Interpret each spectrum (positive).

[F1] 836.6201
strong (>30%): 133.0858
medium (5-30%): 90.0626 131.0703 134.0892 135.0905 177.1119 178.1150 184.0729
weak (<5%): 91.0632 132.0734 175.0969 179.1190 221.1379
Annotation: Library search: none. No confident formula. By mass alone: 133.0858 C6H13O3+, 131.0703 C6H11O3+. Commonly read as 133.0858 (polyethylene glycol unit), though other structures fit. RT 1098 s.

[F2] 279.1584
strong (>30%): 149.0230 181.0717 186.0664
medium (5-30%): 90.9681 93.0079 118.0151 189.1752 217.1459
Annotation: Likely formula C16H22O4 ([M+H]+, ion C16H23O4+). RT 1212 s.

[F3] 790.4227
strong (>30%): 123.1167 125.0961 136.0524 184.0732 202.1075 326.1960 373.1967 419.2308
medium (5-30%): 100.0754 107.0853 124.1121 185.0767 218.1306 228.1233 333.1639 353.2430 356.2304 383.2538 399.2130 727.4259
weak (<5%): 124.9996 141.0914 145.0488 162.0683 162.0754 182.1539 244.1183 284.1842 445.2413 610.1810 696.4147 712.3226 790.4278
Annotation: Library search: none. No confident formula. By mass alone: 125.0961 C8H13O+, 124.1121 C8H14N+, 123.1167 C9H15+, 107.0853 C8H11+. RT 1186 s.

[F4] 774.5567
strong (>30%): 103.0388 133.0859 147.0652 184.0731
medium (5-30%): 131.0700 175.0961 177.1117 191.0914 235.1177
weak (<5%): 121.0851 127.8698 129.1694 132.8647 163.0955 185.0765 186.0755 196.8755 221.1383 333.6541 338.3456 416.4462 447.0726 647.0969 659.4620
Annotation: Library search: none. No confident formula. By mass alone: 133.0859 C6H13O3+, 103.0388 C4H7O3+. Commonly read as 133.0859 (polyethylene glycol unit), though other structures fit. RT 1232 s.

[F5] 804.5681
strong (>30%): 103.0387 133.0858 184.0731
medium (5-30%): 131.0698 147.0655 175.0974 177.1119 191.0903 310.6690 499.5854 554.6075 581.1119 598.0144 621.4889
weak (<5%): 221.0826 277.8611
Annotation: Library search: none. No confident formula. By mass alone: 133.0858 C6H13O3+, 103.0387 C4H7O3+. Commonly read as 133.0858 (polyethylene glycol unit), though other structures fit. RT 1108 s.

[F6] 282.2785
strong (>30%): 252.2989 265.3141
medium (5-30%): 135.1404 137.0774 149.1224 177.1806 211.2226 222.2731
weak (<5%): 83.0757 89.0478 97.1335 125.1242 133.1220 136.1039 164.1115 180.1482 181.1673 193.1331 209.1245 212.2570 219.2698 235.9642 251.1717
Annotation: Best ion formula, uncertain: C18H36NO+. Some main peaks are unassigned, so the spectrum may be mixed. RT 1221 s.

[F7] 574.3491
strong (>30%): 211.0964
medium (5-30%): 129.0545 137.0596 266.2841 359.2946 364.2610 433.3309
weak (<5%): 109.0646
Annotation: Tentatively the lipid PE 24:3 (C29H52NO8P, [M+H]+). This scan alone may not settle the call. RT 1263 s.
Fragment ions: 433.3309 C27H45O4+; 364.2610 C18H39NO4P+; 359.2946 C24H39O2+; 266.2841 C18H36N+; 211.0964 C11H15O4+; 137.0596 C8H9O2+; 129.0545 C6H9O3+

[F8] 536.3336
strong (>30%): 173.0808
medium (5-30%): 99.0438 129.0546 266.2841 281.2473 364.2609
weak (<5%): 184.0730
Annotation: Tentatively the lipid PC 18:1 (C26H51NO8P, [M]+). RT 1281 s.
Fragment ions: 364.2609 C18H39NO4P+; 281.2473 C18H33O2+; 266.2841 C18H36N+; 173.0808 C8H13O4+; 129.0546 C6H9O3+; 99.0438 C5H7O2+

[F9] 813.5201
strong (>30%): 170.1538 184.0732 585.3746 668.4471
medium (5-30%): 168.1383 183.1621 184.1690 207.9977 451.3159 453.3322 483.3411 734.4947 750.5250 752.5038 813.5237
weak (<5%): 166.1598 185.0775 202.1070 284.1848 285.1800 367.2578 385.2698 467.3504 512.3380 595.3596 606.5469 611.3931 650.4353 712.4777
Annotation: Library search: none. No confident formula. By mass alone: 170.1538 C10H20NO+, 168.1383 C10H18NO+. RT 1229 s.

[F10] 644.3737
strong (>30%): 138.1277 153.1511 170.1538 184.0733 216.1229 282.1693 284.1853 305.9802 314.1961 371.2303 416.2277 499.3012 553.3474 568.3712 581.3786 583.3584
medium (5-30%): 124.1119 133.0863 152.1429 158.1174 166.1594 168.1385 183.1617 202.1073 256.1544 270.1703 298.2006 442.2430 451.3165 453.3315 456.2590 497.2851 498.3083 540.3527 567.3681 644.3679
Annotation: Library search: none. No confident formula. By mass alone: 170.1538 C10H20NO+, 168.1385 C10H18NO+, 166.1594 C11H20N+, 158.1174 C8H16NO2+, 152.1429 C10H18N+, 138.1277 C9H16N+, 133.0863 C6H13O3+, 124.1119 C8H14N+. RT 1144 s.

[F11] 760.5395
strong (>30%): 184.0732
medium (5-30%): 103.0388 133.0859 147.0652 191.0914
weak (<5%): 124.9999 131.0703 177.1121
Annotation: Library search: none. No confident formula. By mass alone: 133.0859 C6H13O3+, 103.0388 C4H7O3+. Commonly read as 133.0859 (polyethylene glycol unit), though other structures fit. RT 1102 s.

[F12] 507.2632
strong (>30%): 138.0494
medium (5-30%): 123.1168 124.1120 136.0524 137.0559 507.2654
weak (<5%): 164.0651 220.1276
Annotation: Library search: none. No confident formula. By mass alone: 124.1120 C8H14N+, 123.1168 C9H15+. RT 1189 s.

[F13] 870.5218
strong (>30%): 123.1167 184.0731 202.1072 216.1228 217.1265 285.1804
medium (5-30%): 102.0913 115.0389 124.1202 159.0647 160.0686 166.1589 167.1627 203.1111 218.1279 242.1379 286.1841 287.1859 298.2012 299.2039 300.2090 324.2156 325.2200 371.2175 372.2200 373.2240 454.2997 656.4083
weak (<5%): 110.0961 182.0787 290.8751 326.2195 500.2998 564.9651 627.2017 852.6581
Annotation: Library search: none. No confident formula. By mass alone: 166.1589 C11H20N+, 123.1167 C9H15+, 115.0389 C5H7O3+, 102.0913 C5H12NO+. RT 1239 s.

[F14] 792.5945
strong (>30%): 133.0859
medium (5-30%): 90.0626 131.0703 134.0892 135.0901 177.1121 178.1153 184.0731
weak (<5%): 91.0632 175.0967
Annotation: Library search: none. No confident formula. By mass alone: 133.0859 C6H13O3+, 131.0703 C6H11O3+. Commonly read as 133.0859 (polyethylene glycol unit), though other structures fit. RT 1105 s.

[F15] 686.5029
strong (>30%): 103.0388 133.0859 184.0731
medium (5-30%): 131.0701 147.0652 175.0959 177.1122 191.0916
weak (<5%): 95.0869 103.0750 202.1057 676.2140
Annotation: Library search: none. No confident formula. By mass alone: 133.0859 C6H13O3+, 131.0701 C6H11O3+, 103.0388 C4H7O3+. Commonly read as 133.0859 (polyethylene glycol unit), though other structures fit. RT 1257 s.

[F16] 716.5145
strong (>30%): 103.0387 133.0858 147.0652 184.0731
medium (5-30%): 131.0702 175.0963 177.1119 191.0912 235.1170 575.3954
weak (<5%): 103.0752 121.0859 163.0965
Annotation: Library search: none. No confident formula. By mass alone: 133.0858 C6H13O3+, 131.0702 C6H11O3+, 103.0387 C4H7O3+. Commonly read as 133.0858 (polyethylene glycol unit), though other structures fit. RT 1114 s.

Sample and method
Species: Papio anubis
Mass spectrometer: LTQ Orbitrap Velos (Thermo Scientific)
Preparation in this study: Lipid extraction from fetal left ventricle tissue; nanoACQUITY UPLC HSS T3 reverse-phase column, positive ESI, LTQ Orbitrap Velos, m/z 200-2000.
Study design: Study of how moderate maternal nutrient restriction causing intrauterine growth restriction affects fetal baboon cardiac tissue. Lipidomics of fetal heart tissue was done, with fetuses from control-fed or 70% diet-restricted mothers.
Material: fetal cardiac tissue
Title: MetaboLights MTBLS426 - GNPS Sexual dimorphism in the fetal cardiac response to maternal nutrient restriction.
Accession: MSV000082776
